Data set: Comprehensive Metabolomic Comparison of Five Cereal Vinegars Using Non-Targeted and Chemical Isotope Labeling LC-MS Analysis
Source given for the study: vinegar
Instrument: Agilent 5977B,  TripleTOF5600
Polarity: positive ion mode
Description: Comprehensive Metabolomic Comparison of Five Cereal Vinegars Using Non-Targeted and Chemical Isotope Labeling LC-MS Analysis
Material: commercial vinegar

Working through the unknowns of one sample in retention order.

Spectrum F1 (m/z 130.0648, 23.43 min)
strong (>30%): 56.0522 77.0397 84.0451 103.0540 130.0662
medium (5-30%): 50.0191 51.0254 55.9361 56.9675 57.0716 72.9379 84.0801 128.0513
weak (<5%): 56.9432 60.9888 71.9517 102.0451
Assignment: The ion is C9H8N+.

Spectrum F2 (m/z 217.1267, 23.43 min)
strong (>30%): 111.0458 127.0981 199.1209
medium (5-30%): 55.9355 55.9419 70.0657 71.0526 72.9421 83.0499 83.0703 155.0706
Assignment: Fragments with one fitting formula: 83.0499 C5H7O+.

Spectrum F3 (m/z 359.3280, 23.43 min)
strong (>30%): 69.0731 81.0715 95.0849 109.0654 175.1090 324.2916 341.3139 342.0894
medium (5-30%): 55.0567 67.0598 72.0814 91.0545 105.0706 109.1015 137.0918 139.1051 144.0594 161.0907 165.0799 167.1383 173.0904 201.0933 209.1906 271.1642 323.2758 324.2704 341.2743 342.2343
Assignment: Likely formula C20H42N2O3 ([M+H]+, ion C20H43N2O3+). This scan alone may not settle the call.
Ranked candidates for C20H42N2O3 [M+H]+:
- NCCCCNC(=O)CCCCCCCCC(O)CCCCCCO (in silico) 0.08
- NCCCCNC(=O)CCCCCCCC(O)CCCCCCCO (in silico) 0.07
- none of these 0.85
Peaks:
- 341.3139 C20H41N2O2+ loss of H2O
- 324.2916 C20H38NO2+ loss of H2O + NH3
- 175.1090 C7H15N2O3+
- 137.0918 C4H13N2O3+
- 109.1015 C8H13+
- 109.0654 C7H9O+
- 105.0706 C8H9+
- 95.0849 C7H11+
- 91.0545 C7H7+
- 72.0814 C4H10N+
